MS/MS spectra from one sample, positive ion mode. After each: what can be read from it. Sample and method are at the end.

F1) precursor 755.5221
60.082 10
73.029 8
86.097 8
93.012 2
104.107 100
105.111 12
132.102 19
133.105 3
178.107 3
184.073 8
Small ions: 104.107 C5H14NO+, 86.097 C5H12N+, 73.029 C3H5O2+. RT = 1161 s

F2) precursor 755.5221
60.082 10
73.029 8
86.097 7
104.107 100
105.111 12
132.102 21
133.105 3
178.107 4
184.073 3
Small ions: 104.107 C5H14NO+, 86.097 C5H12N+, 73.029 C3H5O2+. RT = 1168 s

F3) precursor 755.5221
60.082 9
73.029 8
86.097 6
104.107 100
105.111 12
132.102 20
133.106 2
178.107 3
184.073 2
Small ions: 104.107 C5H14NO+, 86.097 C5H12N+, 73.029 C3H5O2+. RT = 1169 s

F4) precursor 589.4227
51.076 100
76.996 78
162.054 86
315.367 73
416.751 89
Tentative composition C32H62O7P+. This scan alone may not settle the call. RT = 1196 s

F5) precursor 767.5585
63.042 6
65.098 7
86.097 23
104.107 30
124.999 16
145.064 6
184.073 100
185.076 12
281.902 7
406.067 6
Small ions: 104.107 C5H14NO+, 86.097 C5H12N+. RT = 1168 s

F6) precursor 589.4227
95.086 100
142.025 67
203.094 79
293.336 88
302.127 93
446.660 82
Tentative composition C32H62O7P+. This scan alone may not settle the call. RT = 1188 s

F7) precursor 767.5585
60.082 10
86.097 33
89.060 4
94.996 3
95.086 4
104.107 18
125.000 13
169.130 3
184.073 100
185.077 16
Small ions: 104.107 C5H14NO+, 86.097 C5H12N+. RT = 1161 s

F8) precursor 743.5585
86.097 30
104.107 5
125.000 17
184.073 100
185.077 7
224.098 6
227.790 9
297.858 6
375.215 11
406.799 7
Small ions: 104.107 C5H14NO+, 86.097 C5H12N+. RT = 1195 s

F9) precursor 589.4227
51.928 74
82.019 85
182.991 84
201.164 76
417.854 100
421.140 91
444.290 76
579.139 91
Tentative composition C32H62O7P+. This scan alone may not settle the call. Some main peaks are unassigned, so the spectrum may be mixed. RT = 1191 s

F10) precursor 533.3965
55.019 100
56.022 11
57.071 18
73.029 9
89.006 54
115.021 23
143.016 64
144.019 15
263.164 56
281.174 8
Small ions: 73.029 C3H5O2+. RT = 1185 s

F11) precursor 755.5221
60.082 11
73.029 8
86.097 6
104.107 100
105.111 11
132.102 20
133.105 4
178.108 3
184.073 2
Small ions: 104.107 C5H14NO+, 86.097 C5H12N+, 73.029 C3H5O2+. RT = 1173 s

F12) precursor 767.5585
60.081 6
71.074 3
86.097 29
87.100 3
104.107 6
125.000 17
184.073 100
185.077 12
Small ions: 104.107 C5H14NO+, 86.097 C5H12N+, 60.081 C3H10N+. RT = 1155 s

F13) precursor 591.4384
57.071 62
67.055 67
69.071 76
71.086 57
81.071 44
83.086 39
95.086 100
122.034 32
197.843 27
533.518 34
Small ions: 95.086 C7H11+, 83.086 C6H11+, 81.071 C6H9+, 69.071 C5H9+, 67.055 C5H7+. RT = 1172 s

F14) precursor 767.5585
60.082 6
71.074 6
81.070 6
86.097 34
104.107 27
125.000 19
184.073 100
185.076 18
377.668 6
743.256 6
Small ions: 104.107 C5H14NO+, 86.097 C5H12N+, 81.070 C6H9+. RT = 1164 s

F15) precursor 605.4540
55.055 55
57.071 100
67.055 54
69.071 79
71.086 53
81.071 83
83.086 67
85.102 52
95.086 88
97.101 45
Small ions: 97.101 C7H13+, 95.086 C7H11+, 85.102 C6H13+, 83.086 C6H11+, 81.071 C6H9+, 71.086 C5H11+, 69.071 C5H9+, 67.055 C5H7+. RT = 1194 s

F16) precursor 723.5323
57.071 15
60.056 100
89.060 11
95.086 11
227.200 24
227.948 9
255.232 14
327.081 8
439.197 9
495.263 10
Small ions: 95.086 C7H11+, 89.060 C4H9O2+. RT = 1167 s

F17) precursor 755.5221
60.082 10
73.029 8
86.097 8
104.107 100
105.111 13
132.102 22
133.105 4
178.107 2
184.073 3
Small ions: 104.107 C5H14NO+, 86.097 C5H12N+, 73.029 C3H5O2+. RT = 1175 s

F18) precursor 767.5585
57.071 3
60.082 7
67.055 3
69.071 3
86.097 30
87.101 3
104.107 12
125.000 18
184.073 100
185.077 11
Small ions: 104.107 C5H14NO+, 86.097 C5H12N+. RT = 1159 s

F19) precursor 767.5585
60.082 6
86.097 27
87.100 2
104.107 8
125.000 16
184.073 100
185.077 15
Small ions: 104.107 C5H14NO+, 86.097 C5H12N+. RT = 1156 s

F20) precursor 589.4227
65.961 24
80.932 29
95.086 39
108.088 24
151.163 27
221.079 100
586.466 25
Tentative composition C32H62O7P+. This scan alone may not settle the call. RT = 1163 s

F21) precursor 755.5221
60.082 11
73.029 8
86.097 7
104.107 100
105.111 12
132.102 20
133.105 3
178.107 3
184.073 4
Small ions: 104.107 C5H14NO+, 86.097 C5H12N+, 73.029 C3H5O2+. RT = 1162 s

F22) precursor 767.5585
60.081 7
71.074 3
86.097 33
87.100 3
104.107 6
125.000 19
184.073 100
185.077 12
Small ions: 104.107 C5H14NO+, 86.097 C5H12N+, 60.081 C3H10N+. RT = 1153 s

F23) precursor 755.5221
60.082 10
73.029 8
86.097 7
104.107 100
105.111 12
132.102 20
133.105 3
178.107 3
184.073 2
Small ions: 104.107 C5H14NO+, 86.097 C5H12N+, 73.029 C3H5O2+. RT = 1166 s

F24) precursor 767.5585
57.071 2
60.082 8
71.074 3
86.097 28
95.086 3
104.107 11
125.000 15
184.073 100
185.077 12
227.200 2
Small ions: 104.107 C5H14NO+, 86.097 C5H12N+. RT = 1158 s

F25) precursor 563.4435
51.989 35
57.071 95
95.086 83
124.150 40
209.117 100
Likely formula C36H60O3 ([M+Na]+, ion C36H60NaO3+). This scan alone may not settle the call. RT = 1204 s.
Ranked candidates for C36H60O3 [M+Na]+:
  CC(=O)CCCCCCC(=O)OC1CCC2(C)C(=CCC3C2CCC2(C)C(C(C)CCCC(C)C)CCC32)C1 (0.12)
  CC(C)CCCC(C)C1CCC2C3CC=C4CC(OC(=O)CCCCCCCC=O)CCC4(C)C3CCC12C (0.11)
  not listed (0.77)
Annotated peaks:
  m/z 57.071 C4H9+
  m/z 95.086 C7H11+
  m/z 209.117 C10H18NaO3+

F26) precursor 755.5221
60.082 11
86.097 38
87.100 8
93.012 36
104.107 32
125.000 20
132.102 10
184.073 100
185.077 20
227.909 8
Small ions: 104.107 C5H14NO+, 86.097 C5H12N+. RT = 1155 s

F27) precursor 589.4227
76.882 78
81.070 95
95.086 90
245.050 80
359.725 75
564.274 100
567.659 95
Tentative composition C32H62O7P+. This scan alone may not settle the call. RT = 1183 s

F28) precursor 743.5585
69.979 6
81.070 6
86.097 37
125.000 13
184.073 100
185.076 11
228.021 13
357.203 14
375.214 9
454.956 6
Small ions: 86.097 C5H12N+, 81.070 C6H9+. RT = 1201 s

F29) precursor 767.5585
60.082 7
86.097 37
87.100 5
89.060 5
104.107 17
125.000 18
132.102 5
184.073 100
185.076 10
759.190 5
Small ions: 132.102 C6H14NO2+, 104.107 C5H14NO+, 89.060 C4H9O2+, 86.097 C5H12N+. RT = 1163 s

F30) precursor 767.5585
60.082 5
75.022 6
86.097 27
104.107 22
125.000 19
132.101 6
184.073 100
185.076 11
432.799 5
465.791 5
Small ions: 104.107 C5H14NO+, 86.097 C5H12N+. RT = 1166 s

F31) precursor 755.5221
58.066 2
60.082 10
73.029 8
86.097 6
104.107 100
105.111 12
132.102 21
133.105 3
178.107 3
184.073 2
Small ions: 104.107 C5H14NO+, 86.097 C5H12N+, 73.029 C3H5O2+. RT = 1171 s

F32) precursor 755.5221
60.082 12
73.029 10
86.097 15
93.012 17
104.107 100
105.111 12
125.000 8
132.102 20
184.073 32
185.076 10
Small ions: 104.107 C5H14NO+, 86.097 C5H12N+, 73.029 C3H5O2+. RT = 1158 s

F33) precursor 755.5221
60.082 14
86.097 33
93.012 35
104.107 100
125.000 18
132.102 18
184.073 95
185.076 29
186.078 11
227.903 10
Small ions: 104.107 C5H14NO+, 86.097 C5H12N+. RT = 1156 s

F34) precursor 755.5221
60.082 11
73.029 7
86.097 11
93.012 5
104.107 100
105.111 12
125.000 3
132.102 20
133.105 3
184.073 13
Small ions: 104.107 C5H14NO+, 86.097 C5H12N+, 73.029 C3H5O2+. RT = 1159 s

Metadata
Organism or sample type: Homo sapiens
Acquired on: Q Exactive Plus
This injection: clinical group: lean, no diabetes; material: blood plasma; extract: MTBE/methanol
Title: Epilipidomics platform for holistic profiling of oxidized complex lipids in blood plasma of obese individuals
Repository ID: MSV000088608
